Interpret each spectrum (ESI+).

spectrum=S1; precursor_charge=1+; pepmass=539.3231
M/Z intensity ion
70.0654 13.9 C4H8N+
84.0809 12.4 C5H10N+
86.0966 8.6 C5H12N+
112.1119 7.9 C7H14N+
116.0709 7.8 C5H10NO2+
129.1385 14.0 C7H17N2+
147.0442 12.1 C9H7O2+
191.0699 12.7 C11H11O3+
248.1283 7.9 C14H18NO3+
251.1254 69.4 C12H17N3O3+•
252.1284 7.7
311.1823 100.0 C15H25N3O4+•
312.1852 14.6
539.3244 17.5 C30H43N4O5+ precursor
Annotation: C30H43N4O5+; most likely C30H42N4O5 as [M+H]+. No structure assigned. A better scan would help confirm this. Confidence 0.76. Eluted at 129 s.

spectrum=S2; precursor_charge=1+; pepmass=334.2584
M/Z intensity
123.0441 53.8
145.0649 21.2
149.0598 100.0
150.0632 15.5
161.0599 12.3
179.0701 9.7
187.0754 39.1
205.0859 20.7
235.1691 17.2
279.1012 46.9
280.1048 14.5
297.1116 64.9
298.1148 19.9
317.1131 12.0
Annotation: Tentative composition C17H36NO5+. Some main peaks are unassigned, so the spectrum may be mixed. Eluted at 129 s.

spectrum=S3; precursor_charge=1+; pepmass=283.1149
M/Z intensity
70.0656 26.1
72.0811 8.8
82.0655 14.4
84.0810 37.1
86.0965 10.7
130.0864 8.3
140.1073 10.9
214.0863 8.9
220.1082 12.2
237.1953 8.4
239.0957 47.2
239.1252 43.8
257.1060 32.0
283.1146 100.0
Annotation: Precursor loses CO2 to 239.1252. Small ions: 86.0965 C5H12N+, 84.0810 C5H10N+, 82.0655 C5H8N+, 72.0811 C4H10N+, 70.0656 C4H8N+. Eluted at 131 s.

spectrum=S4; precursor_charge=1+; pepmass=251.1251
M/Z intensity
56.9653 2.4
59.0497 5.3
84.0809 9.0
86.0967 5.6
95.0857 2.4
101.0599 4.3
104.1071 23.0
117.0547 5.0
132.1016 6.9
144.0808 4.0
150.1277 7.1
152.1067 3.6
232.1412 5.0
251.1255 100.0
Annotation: Small ions: 144.0808 C10H10N+, 117.0547 C5H9O3+, 104.1071 C5H14NO+, 95.0857 C7H11+, 86.0967 C5H12N+, 84.0809 C5H10N+, 59.0497 C3H7O+. Eluted at 131 s.

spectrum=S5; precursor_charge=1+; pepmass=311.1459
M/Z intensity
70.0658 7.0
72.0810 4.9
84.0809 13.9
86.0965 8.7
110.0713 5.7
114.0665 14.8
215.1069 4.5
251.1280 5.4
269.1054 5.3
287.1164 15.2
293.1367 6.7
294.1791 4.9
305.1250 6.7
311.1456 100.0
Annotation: Precursor loses H2O to 293.1367. Small ions: 86.0965 C5H12N+, 84.0809 C5H10N+, 72.0810 C4H10N+, 70.0658 C4H8N+. Eluted at 132 s.

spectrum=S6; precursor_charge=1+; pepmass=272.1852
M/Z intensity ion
55.0548 45.2 C4H7+
69.0703 42.4 C5H9+
70.0656 69.9 C4H8N+
84.0810 100.0 C5H10N+
86.0966 58.4 C5H12N+
93.0702 45.6 C7H9+
95.0857 43.8 C7H11+
101.0600 61.6 C5H9O2+
105.0701 41.4 C8H9+
154.0864 63.5 C8H12NO2+
172.0753 71.3
209.0803 47.0
227.1183 50.7
244.0976 47.0
Annotation: Tentative composition C14H26NO4+. Confidence 0.53. Eluted at 136 s.

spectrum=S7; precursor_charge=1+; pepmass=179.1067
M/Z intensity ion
58.0656 4.7
91.0543 21.0 C7H7+ loss of C4H8O2
117.0699 5.7 C9H9+ loss of C2H6O2
119.0493 11.1 C8H7O+ loss of C3H8O
119.0856 100.0 C9H11+ loss of C2H4O2
120.0889 10.5
133.1012 27.7 C10H13+ loss of CH2O2
137.0961 12.0 C9H13O+ loss of C2H2O
161.0962 13.4 C11H13O+ loss of H2O
179.1067 19.0 C11H15O2+ precursor
Annotation: C11H15O2+; most likely C11H14O2 as [M+H]+. No structure assigned. Confidence 0.78. Eluted at 136 s.

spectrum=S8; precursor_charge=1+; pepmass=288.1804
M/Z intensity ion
70.0655 26.2 C4H8N+
81.0702 39.2 C6H9+
84.0809 87.8 C5H10N+
95.0855 31.1 C7H11+
107.0859 34.1 C8H11+
128.0706 37.0 C6H10NO2+
133.1013 38.7 C10H13+
147.1167 29.3 C11H15+
156.0654 29.6 C7H10NO3+
193.1223 35.6 C12H17O2+ loss of C2H9NO3
211.1324 32.0 C12H19O3+ loss of C2H7NO2
233.1540 41.1
245.0763 27.0
251.1646 100.0
Annotation: Tentative composition C14H26NO5+. Confidence 0.62. Eluted at 137 s.

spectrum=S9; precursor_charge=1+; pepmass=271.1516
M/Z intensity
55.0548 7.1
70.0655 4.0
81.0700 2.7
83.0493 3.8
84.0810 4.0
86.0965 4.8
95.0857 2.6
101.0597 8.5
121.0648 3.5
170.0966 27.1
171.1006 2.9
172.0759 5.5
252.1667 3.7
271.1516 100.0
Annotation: Small ions: 95.0857 C7H11+, 86.0965 C5H12N+, 84.0810 C5H10N+, 81.0700 C6H9+, 70.0655 C4H8N+, 55.0548 C4H7+. Eluted at 137 s.

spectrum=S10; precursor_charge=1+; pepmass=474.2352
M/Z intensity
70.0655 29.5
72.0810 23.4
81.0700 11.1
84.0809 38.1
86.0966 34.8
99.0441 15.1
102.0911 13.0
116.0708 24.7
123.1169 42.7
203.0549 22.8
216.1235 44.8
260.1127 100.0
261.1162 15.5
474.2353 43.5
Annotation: Small ions: 123.1169 C9H15+, 116.0708 C5H10NO2+, 86.0966 C5H12N+, 84.0809 C5H10N+, 81.0700 C6H9+, 72.0810 C4H10N+, 70.0655 C4H8N+. Ranked ion formulas (unconfirmed): C22H36NO10+, score 0.18. Eluted at 139 s.

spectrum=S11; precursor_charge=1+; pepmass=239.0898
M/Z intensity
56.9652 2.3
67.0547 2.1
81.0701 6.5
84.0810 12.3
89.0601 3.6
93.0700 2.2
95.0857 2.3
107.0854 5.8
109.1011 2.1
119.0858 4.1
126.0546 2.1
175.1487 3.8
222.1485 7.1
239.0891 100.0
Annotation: Small ions: 119.0858 C9H11+, 109.1011 C8H13+, 107.0854 C8H11+, 95.0857 C7H11+, 93.0700 C7H9+, 89.0601 C4H9O2+, 84.0810 C5H10N+, 81.0701 C6H9+, 67.0547 C5H7+. Eluted at 140 s.

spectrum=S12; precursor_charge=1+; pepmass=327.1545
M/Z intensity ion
70.0655 13.5 C4H8N+
164.0708 13.1 C9H10NO2+
165.0746 14.5 C6H13O5+
178.1226 23.6 C11H16NO+
222.1128 52.5 C12H16NO3+
224.1284 39.6 C12H18NO3+
249.1232 22.1 C13H17N2O3+ loss of C2H6O3
250.1072 100.0 C13H16NO4+ loss of C2H7NO2
251.1106 16.0
264.1230 27.1 C14H18NO4+ loss of CH5NO2
267.1339 46.8 C13H19N2O4+ loss of C2H4O2
274.1071 39.3 C15H16NO4+ loss of 2 H2O + NH3
292.1174 93.4 C15H18NO5+ loss of H2O + NH3
293.1210 17.1
Annotation: Tentative composition C15H23N2O6+. Confidence 0.52. Eluted at 140 s.

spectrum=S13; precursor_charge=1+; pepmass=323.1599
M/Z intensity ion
124.0758 21.8 C7H10NO+
136.0758 8.8 C8H10NO+
164.0708 100.0 C9H10NO2+
165.0743 9.1
182.0813 81.5 C9H12NO3+
183.0847 8.4
Annotation: Tentative composition C16H23N2O5+. Confidence 0.51. Eluted at 141 s.

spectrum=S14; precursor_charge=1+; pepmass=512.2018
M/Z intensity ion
70.0654 22.9 C4H8N+
84.0810 17.1 C5H10N+
86.0966 17.8 C5H12N+
116.0704 15.7 C5H10NO2+
140.0704 29.7 C7H10NO2+
148.0758 33.3 C9H10NO+
261.1240 13.0 C14H17N2O3+
287.1386 41.5 C16H19N2O3+
299.1380 27.4 C17H19N2O3+
309.1232 11.7 C18H17N2O3+
327.1337 100.0 C18H19N2O4+
328.1365 17.7
353.1147 21.3 C19H17N2O5+
468.2126 18.2 C25H30N3O6+ loss of CO2
Annotation: Tentative composition C26H30N3O8+. Confidence 0.75. Eluted at 141 s.

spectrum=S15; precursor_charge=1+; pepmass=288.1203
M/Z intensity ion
81.0702 21.1 C6H9+
84.0810 21.4 C5H10N+
86.0965 30.1 C5H12N+
93.0700 14.8 C7H9+
95.0856 18.0 C7H11+
107.0856 16.5 C8H11+
119.0857 18.5 C9H11+
133.1015 16.4 C10H13+
145.1013 13.3 C11H13+
149.0963 13.0 C10H13O+
159.1169 19.2 C12H15+
253.1961 21.6
271.2043 18.2
288.1200 100.0 C14H19NNaO4+ precursor
Annotation: C14H19NNaO4+; most likely C14H19NO4 as [M+Na]+. No structure assigned. Another ion of the same compound would help confirm this. Confidence 0.87. Eluted at 142 s.

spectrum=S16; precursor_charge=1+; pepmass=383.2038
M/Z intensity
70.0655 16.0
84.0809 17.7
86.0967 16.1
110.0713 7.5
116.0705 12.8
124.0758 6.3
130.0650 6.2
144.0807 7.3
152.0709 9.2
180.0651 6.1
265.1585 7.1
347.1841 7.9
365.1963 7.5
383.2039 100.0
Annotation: Precursor loses 2 H2O to 347.1841. Small ions: 144.0807 C10H10N+, 130.0650 C9H8N+, 116.0705 C5H10NO2+, 86.0967 C5H12N+, 84.0809 C5H10N+, 70.0655 C4H8N+. Eluted at 142 s.

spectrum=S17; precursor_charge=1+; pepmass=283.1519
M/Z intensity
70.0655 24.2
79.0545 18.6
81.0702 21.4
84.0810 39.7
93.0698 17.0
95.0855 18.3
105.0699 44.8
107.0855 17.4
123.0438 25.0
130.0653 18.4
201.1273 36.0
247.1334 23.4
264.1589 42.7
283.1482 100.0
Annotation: Small ions: 130.0653 C9H8N+, 107.0855 C8H11+, 105.0699 C8H9+, 95.0855 C7H11+, 93.0698 C7H9+, 84.0810 C5H10N+, 81.0702 C6H9+, 79.0545 C6H7+, 70.0655 C4H8N+. Eluted at 143 s.

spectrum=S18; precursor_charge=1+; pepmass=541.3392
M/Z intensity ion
70.0655 19.9 C4H8N+
72.0809 9.2 C4H10N+
84.0809 15.2 C5H10N+
86.0966 15.7 C5H12N+
100.0757 100.0 C5H10NO+
107.0491 9.1 C7H7O+
116.0703 13.5 C5H10NO2+
171.1490 32.3 C9H19N2O+
206.1175 42.3 C12H16NO2+
207.1210 5.3
257.0892 8.0 C9H13N4O5+
277.1906 12.0 C16H25N2O2+
393.2866 5.0 C21H37N4O3+
541.3388 57.9 C30H45N4O5+ precursor
Annotation: Tentative composition C30H45N4O5+. Confidence 0.68. Eluted at 144 s.
Structure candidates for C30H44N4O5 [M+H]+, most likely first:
- CC(=O)NCCCNCCCCN(CCCNC(=O)CCc1ccc(O)cc1)C(=O)CCc1ccc(O)cc1 (in silico): 11%
- other: 89%

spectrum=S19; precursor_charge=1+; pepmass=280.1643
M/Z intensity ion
81.0701 5.1 C6H9+
84.0808 8.9 C5H10N+
95.0855 4.3 C7H11+
120.0809 4.3 C8H10N+
121.1012 6.8
191.0821 8.1 C10H11N2O2+ loss of C4H11NO
217.0975 17.3 C12H13N2O2+ loss of C2H9NO
227.1283 5.0
234.1248 8.7
235.1077 100.0 C12H15N2O3+ loss of C2H7N
236.1114 12.8
245.1369 18.1
263.1261 4.0
Annotation: Tentative composition C14H22N3O3+. Confidence 0.66. Eluted at 145 s.

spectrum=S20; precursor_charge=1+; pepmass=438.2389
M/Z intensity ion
70.0654 15.3 C4H8N+
72.0810 41.2 C4H10N+
86.0966 16.3 C5H12N+
116.0707 12.5 C5H10NO2+
147.0439 17.2 C9H7O2+
201.0544 100.0 C12H9O3+
204.1020 16.7 C12H14NO2+
256.0603 66.2 C14H10NO4+
292.2014 13.3 C16H26N3O2+
298.1069 24.8 C17H16NO4+
323.0910 49.0
350.1385 12.7 C21H20NO4+ loss of C4H12N2
422.1599 38.3
438.2397 33.4 C25H32N3O4+ precursor
Annotation: C25H32N3O4+; most likely C25H31N3O4 as [M+H]+. No structure assigned. A better scan would help confirm this. Confidence 0.89. Eluted at 145 s.
Structure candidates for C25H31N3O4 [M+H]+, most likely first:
- Lunarine, O=C1CCC23C=CC(=O)NCCCCNCCCNC(=O)C=Cc4ccc(c2c4)OC3C1: 17%
- Dicoumaroyl Spermidine, O=C(C=Cc1ccc(O)cc1)NCCCCNCCCNC(=O)C=Cc1ccc(O)cc1: 13%
- O=C1CCC23C=CC(=O)NCCCNCCCCNC(=O)C=Cc4ccc(c2c4)OC3C1: 3%
- other: 67%

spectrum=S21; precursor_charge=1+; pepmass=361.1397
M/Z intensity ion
70.0655 12.8 C4H8N+
84.0809 12.8 C5H10N+
131.0493 14.2 C9H7O+
212.1069 29.0 C14H14NO+
256.0964 63.3 C15H14NO3+
258.1122 47.2 C15H16NO3+
283.1073 26.4 C16H15N2O3+ loss of C2H6O3
284.0906 100.0 C16H14NO4+ loss of C2H7NO2
285.0945 18.0
298.1060 19.1 C17H16NO4+ loss of CH5NO2
301.1180 34.7 C16H17N2O4+ loss of C2H4O2
308.0911 42.7 C18H14NO4+ loss of 2 H2O + NH3
326.1018 79.8 C18H16NO5+ loss of H2O + NH3
327.1052 15.6
Annotation: Tentative composition C18H21N2O6+. This spectrum alone may not be enough to confirm it. Confidence 0.69. Eluted at 147 s.

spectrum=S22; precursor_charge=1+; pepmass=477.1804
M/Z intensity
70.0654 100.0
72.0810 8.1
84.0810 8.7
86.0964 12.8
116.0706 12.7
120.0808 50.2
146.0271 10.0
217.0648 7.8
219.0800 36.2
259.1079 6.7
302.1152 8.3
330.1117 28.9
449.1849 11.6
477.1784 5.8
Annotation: Precursor loses CO to 449.1849. Small ions: 120.0808 C8H10N+, 116.0706 C5H10NO2+, 86.0964 C5H12N+, 84.0810 C5H10N+, 72.0810 C4H10N+, 70.0654 C4H8N+. Eluted at 148 s.

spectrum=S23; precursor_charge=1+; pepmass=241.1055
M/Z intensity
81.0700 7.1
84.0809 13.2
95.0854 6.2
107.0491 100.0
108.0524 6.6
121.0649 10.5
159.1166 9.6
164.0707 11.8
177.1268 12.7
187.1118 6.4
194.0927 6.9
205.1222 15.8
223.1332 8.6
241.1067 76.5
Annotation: Small ions: 95.0854 C7H11+, 84.0809 C5H10N+, 81.0700 C6H9+. Eluted at 148 s.

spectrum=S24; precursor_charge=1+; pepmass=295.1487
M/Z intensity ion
55.0547 7.3 C4H7+
59.0495 6.3 C3H7O+
70.0655 7.4 C4H8N+
72.0808 5.2 C4H10N+
81.0701 6.2 C6H9+
84.0810 15.6 C5H10N+
86.0966 7.0 C5H12N+
123.1168 7.1 C9H15+
137.0458 18.2
177.1380 5.2
195.0914 20.6
202.1071 3.5 C9H16NO4+ loss of C2H7NO3
277.1417 3.6
295.1483 100.0 C11H23N2O7+ precursor
Annotation: Tentative composition C11H23N2O7+. This spectrum alone may not be enough to confirm it. Confidence 0.57. Eluted at 150 s.

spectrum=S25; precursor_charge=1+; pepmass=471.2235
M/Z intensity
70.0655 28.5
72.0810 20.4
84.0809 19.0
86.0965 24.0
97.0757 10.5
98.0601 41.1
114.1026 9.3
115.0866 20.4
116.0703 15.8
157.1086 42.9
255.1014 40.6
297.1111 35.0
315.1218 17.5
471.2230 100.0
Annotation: Small ions: 116.0703 C5H10NO2+, 115.0866 C5H11N2O+, 97.0757 C5H9N2+, 86.0965 C5H12N+, 84.0809 C5H10N+, 72.0810 C4H10N+, 70.0655 C4H8N+. Ranked ion formulas (unconfirmed): C24H31N4O6+, score 0.49. Eluted at 150 s.

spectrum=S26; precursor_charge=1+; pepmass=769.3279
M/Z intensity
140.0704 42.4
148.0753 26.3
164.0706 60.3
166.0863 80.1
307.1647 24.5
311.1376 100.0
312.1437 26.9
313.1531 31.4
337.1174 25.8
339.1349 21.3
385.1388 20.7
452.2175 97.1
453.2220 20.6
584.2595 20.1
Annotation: Unassigned. Eluted at 151 s.

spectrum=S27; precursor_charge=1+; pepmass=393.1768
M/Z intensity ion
70.0655 12.8 C4H8N+
72.0811 9.6 C4H10N+
84.0809 15.1 C5H10N+
86.0965 14.9 C5H12N+
116.0708 10.8 C5H10NO2+
120.0807 18.7 C8H10N+
126.0220 17.3
183.0654 36.5
294.1079 100.0 C13H16N3O5+ loss of C5H9NO
295.1108 16.3
313.1514 67.9 C13H21N4O5+ loss of C5H4O
314.1550 15.9
347.1706 34.6 C17H23N4O4+ loss of CH2O2
393.1797 22.6 C18H25N4O6+ precursor
Annotation: Tentative composition C18H25N4O6+. Confidence 0.78. Eluted at 151 s.

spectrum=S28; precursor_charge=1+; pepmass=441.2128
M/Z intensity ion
55.0548 4.4 C4H7+
70.0654 5.4 C4H8N+
72.0811 9.8 C4H10N+
97.0761 23.5 C5H9N2+
98.0601 53.3 C5H8NO+
114.1026 11.1 C5H12N3+
115.0867 14.9 C5H11N2O+
140.0815 5.5 C6H10N3O+
157.1086 19.9 C6H13N4O+
225.0910 36.8 C15H13O2+
226.0947 5.3
267.1011 20.4 C17H15O3+
285.1118 18.9 C17H17O4+
441.2130 100.0 C23H29N4O5+ precursor
Annotation: C23H29N4O5+; most likely C23H28N4O5 as [M+H]+. No structure assigned. Confidence 0.77. Eluted at 152 s.
Structure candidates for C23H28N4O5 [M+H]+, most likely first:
- N=C(N)NCCCCNC(=O)C1c2cc(CCC(=O)O)ccc2OC1c1ccc(O)cc1 (in silico): 13%
- N=C(N)NCCCCNC(=O)C1C(c2ccc(O)cc2)C(C(=O)O)C1c1ccc(O)cc1 (in silico): 3%
- other: 84%

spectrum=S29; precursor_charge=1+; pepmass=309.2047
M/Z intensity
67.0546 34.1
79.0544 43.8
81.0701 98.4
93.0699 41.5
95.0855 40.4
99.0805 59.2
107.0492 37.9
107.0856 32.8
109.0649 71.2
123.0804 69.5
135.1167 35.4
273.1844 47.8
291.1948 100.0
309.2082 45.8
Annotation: Precursor loses H2O to 291.1948, 2 H2O to 273.1844. Small ions: 135.1167 C10H15+, 107.0856 C8H11+, 95.0855 C7H11+, 93.0699 C7H9+, 81.0701 C6H9+, 79.0544 C6H7+, 67.0546 C5H7+. Eluted at 152 s.

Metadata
Organism: Mus musculus
Acquired on: Q Exactive
Preparation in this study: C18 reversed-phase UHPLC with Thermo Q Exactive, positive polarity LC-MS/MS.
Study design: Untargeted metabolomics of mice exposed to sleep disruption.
Treatment: sleep disruption (group not specified)
Strain: C57BL/6N
Method: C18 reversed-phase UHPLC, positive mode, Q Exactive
Title: ONR MouseStudy
